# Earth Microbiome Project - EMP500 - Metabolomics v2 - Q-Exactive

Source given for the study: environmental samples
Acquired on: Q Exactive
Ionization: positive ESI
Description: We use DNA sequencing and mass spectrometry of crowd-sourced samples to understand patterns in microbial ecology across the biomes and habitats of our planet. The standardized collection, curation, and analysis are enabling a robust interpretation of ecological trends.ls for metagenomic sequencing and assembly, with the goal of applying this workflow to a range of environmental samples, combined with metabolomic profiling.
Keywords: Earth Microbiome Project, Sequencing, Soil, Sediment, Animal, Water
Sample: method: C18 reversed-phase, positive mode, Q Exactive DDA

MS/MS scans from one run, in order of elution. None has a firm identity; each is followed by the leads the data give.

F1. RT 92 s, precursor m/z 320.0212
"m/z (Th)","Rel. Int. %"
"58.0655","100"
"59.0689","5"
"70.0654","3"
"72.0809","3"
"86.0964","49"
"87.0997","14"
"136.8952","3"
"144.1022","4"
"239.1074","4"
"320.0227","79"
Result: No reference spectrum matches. No formula scored well. By mass alone: 86.0964 C5H12N+, 58.0655 C3H8N+.

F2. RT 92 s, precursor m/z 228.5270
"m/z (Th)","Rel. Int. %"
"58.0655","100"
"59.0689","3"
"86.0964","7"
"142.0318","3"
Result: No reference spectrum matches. No formula scored well.

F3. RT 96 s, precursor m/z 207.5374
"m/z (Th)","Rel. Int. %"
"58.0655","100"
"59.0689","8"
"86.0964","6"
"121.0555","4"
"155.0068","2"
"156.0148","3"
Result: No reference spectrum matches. No formula scored well.

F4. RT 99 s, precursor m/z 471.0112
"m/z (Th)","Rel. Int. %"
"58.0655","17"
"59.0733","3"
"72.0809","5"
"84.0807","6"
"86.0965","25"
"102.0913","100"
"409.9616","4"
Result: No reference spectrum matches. No formula scored well. By mass alone: 102.0913 C5H12NO+, 86.0965 C5H12N+, 84.0807 C5H10N+, 72.0809 C4H10N+, 58.0655 C3H8N+.

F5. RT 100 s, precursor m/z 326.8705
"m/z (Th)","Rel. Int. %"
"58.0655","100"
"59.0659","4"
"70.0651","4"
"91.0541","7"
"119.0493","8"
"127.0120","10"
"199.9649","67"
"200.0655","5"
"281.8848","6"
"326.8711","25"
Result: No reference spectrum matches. No formula scored well. By mass alone: 91.0541 C7H7+, 58.0655 C3H8N+.

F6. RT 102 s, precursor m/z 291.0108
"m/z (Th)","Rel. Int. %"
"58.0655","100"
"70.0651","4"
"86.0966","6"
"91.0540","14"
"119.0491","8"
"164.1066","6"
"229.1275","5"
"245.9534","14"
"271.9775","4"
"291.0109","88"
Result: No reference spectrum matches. No formula scored well. Mass differences fit C2H7N to 245.9534. By mass alone: 86.0966 C5H12N+, 58.0655 C3H8N+.

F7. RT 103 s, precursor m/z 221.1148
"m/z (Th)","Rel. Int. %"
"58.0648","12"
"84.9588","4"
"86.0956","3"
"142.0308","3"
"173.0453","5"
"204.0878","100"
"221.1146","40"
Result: Ion formula C11H18NaO3+; adduct and structure open. This ion alone may not settle the call.

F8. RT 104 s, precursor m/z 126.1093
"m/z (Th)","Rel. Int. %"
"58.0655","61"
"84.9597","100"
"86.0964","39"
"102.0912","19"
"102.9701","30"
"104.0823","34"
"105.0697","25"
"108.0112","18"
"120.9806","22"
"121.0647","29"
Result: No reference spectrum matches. No formula scored well.

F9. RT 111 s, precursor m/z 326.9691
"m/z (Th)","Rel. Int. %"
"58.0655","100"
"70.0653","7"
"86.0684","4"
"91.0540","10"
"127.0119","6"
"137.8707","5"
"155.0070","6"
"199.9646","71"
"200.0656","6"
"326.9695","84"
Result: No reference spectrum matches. No formula scored well. By mass alone: 91.0540 C7H7+, 70.0653 C4H8N+, 58.0655 C3H8N+.

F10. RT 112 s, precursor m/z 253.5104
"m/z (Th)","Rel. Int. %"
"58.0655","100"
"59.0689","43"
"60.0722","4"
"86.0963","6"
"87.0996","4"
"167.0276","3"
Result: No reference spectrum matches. No formula scored well.

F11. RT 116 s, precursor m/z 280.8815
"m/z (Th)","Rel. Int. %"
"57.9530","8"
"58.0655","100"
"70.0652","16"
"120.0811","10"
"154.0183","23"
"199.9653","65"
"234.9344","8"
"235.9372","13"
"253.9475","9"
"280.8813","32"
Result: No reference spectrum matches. No formula scored well. By mass alone: 70.0652 C4H8N+, 58.0655 C3H8N+.

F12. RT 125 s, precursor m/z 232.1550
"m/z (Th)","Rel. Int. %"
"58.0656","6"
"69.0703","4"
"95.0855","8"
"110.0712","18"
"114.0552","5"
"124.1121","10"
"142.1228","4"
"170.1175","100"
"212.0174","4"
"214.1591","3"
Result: Tentative composition C11H22NO4+. Confidence 0.51.
Peak formulas, by exact mass: 170.1175: C9H16NO2+ loss of C2H6O2 | 124.1121: C8H14N+ loss of C3H8O4 | 114.0552: C5H8NO2+ loss of C6H14O2 | 95.0855: C7H11+ loss of C4H11NO4 | 69.0703: C5H9+ loss of C6H13NO4 | 58.0656: C3H8N+ loss of C8H14O4

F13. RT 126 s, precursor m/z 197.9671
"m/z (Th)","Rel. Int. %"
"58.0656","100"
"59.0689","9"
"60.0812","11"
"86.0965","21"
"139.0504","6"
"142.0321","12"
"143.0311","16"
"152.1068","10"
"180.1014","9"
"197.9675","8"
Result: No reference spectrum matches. No formula scored well.

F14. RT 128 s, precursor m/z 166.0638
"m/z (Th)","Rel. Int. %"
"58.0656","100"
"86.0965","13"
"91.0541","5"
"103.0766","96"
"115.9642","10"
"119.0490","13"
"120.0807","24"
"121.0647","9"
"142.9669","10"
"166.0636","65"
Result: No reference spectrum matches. No formula scored well. Mass differences fit HPO3 to 86.0965. By mass alone: 121.0647 C8H9O+, 91.0541 C7H7+, 86.0965 C5H12N+, 58.0656 C3H8N+.

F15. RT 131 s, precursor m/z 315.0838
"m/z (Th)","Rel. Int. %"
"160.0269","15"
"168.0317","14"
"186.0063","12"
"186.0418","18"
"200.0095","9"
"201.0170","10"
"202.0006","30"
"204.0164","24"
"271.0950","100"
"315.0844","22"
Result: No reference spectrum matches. No formula scored well. Mass differences fit CO2 to 271.0950, C5H7NO3 to 186.0418.

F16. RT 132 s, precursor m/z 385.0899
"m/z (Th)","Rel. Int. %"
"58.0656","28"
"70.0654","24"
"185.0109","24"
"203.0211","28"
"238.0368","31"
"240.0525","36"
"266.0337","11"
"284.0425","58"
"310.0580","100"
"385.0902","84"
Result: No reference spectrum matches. No formula scored well. Mass differences fit C2H5NO2 to 310.0580. By mass alone: 70.0654 C4H8N+, 58.0656 C3H8N+.

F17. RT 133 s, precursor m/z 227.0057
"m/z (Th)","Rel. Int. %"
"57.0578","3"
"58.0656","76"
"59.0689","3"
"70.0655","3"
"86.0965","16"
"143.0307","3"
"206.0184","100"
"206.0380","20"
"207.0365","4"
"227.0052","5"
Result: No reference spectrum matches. No formula scored well.

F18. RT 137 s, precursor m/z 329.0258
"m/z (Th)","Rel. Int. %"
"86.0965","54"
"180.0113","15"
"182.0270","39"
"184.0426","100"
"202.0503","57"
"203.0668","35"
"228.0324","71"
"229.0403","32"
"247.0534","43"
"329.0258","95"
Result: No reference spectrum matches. Formula candidates: C12H13N2O5S2+ 0.66. Top candidate: [M+H]+ of C12H12N2O5S2. Assuming C12H13N2O5S2+: peaks explained: 247.0534 C12H11N2O2S+, 228.0324 C9H10NO4S+, 202.0503 C11H8NO3+, 184.0426 C8H10NO2S+, 182.0270 C8H8NO2S+, 180.0113 C8H6NO2S+.

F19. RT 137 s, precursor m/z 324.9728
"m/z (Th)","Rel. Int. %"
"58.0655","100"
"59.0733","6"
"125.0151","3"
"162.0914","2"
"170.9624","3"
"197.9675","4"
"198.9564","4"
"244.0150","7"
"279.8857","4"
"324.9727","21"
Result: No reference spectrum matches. Formula candidates: C13H11BrClN2O+ 0.30. By mass alone: 58.0655 C3H8N+.

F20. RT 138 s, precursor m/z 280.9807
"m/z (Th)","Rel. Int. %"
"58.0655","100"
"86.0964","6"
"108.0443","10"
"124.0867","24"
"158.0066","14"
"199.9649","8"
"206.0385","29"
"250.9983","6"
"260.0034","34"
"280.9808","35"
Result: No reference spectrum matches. No formula scored well. By mass alone: 58.0655 C3H8N+.

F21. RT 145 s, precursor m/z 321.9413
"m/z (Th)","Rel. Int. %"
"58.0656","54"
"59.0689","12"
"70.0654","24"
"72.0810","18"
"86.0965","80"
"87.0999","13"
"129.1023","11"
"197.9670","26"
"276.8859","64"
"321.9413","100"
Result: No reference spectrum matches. No formula scored well. By mass alone: 86.0965 C5H12N+, 72.0810 C4H10N+, 70.0654 C4H8N+, 58.0656 C3H8N+.

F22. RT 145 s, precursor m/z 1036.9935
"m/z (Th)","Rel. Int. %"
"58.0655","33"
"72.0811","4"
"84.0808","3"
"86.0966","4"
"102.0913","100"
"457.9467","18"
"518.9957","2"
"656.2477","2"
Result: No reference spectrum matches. No formula scored well. By mass alone: 102.0913 C5H12NO+, 58.0655 C3H8N+.

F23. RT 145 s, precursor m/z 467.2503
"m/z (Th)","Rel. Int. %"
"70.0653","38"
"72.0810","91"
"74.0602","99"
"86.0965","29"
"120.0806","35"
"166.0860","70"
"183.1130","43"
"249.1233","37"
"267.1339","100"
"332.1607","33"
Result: C22H35N4O7+; most likely C22H34N4O7 as [M+H]+. No structure assigned. Class: Polypeptides. Confidence 0.89.
Peak formulas, by exact mass: 332.1607: C17H22N3O4+ loss of C5H13NO3 | 267.1339: C13H19N2O4+ | 249.1233: C13H17N2O3+ | 183.1130: C9H15N2O2+ | 166.0860: C9H12NO2+ | 120.0806: C8H10N+ | 86.0965: C5H12N+ | 74.0602: C3H8NO+ | 72.0810: C4H10N+ | 70.0653: C4H8N+

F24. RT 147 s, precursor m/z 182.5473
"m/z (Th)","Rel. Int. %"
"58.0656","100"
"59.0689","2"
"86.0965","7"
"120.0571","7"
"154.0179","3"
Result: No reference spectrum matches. No formula scored well.

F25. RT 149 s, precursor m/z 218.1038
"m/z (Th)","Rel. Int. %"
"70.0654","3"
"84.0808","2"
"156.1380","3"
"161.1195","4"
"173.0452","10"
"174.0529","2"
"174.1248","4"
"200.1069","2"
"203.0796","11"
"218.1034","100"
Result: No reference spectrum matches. No formula scored well. Mass differences fit C2H7N to 173.0452. By mass alone: 84.0808 C5H10N+, 70.0654 C4H8N+.

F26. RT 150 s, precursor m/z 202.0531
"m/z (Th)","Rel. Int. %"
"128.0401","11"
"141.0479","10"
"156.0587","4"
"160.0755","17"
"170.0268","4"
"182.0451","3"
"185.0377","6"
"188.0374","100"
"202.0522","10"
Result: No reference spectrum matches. Formula candidates: C8H12NO3S+ 0.44.

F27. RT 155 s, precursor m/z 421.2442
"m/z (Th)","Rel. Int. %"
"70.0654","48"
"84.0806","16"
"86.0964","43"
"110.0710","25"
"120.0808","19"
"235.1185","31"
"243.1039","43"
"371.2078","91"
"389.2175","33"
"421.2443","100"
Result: Tentative composition C21H33N4O5+. Confidence 0.80.
Peak formulas, by exact mass: 421.2443: C21H33N4O5+ precursor | 389.2175: C20H29N4O4+ loss of CH4O | 371.2078: C20H27N4O3+ loss of CH6O2 | 243.1039: C18H13N+• | 235.1185: C11H15N4O2+ loss of C10H18O3 | 120.0808: C8H10N+ | 110.0710: C5H8N3+ | 86.0964: C5H12N+ | 84.0806: C5H10N+ | 70.0654: C4H8N+

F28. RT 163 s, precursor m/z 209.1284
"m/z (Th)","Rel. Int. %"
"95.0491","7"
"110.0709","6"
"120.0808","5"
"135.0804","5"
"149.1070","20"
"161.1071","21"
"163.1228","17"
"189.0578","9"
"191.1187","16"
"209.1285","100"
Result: Tentative composition C11H17N2O2+. Confidence 0.87.
Peak formulas, by exact mass: 209.1285: C11H17N2O2+ precursor | 163.1228: C10H15N2+ loss of CH2O2 | 161.1071: C10H13N2+ loss of CH4O2 | 149.1070: C9H13N2+ loss of C2H4O2 | 135.0804: C9H11O+ loss of C2H6N2O | 120.0808: C8H10N+ loss of C3H7NO2 | 95.0491: C6H7O+ loss of C5H10N2O

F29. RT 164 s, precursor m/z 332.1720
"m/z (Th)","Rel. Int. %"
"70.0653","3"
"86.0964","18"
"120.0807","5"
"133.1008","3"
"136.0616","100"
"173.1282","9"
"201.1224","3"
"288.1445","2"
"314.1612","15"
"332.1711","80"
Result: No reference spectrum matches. Formula candidates: C16H22N5O3+ 0.83. Top candidate: [M+H]+ of C16H21N5O3. Assuming C16H22N5O3+: assigned ions: 314.1612 C16H20N5O2+, 173.1282 C8H17N2O2+, 136.0616 C5H6N5+, 120.0807 C8H10N+, 86.0964 C5H12N+. Mass differences fit H2O to 314.1612.

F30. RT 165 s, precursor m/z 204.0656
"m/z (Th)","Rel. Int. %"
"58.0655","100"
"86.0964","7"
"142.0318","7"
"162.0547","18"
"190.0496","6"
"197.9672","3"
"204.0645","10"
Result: Tentative composition C11H10NO3+. A better scan would help confirm this.

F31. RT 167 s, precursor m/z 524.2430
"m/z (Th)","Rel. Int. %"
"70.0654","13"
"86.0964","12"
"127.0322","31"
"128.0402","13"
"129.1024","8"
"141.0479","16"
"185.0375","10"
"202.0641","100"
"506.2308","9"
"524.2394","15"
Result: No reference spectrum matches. Formula candidates: C25H38N3O7S+ 0.19. By mass alone: 129.1024 C6H13N2O+, 86.0964 C5H12N+, 70.0654 C4H8N+.

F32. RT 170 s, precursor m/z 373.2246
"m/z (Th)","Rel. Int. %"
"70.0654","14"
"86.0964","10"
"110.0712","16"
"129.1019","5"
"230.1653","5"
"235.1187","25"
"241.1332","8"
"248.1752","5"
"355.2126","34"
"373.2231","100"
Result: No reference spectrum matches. No formula scored well. By mass alone: 129.1019 C6H13N2O+, 110.0712 C5H8N3+, 86.0964 C5H12N+, 70.0654 C4H8N+.

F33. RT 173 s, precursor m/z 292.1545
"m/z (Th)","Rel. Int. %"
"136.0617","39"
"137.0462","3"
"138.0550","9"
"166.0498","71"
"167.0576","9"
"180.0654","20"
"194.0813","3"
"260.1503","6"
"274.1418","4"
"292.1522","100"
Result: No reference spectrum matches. No formula scored well. By mass alone: 138.0550 C7H8NO2+, 136.0617 C5H6N5+.

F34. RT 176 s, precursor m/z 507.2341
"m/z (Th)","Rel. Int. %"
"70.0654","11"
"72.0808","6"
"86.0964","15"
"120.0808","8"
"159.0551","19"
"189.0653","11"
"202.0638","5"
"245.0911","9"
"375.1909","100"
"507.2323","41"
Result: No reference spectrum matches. Formula candidates: C25H35N2O9+ 0.18. Mass differences fit C5H8O4 to 375.1909. By mass alone: 120.0808 C8H10N+, 86.0964 C5H12N+, 72.0808 C4H10N+, 70.0654 C4H8N+.
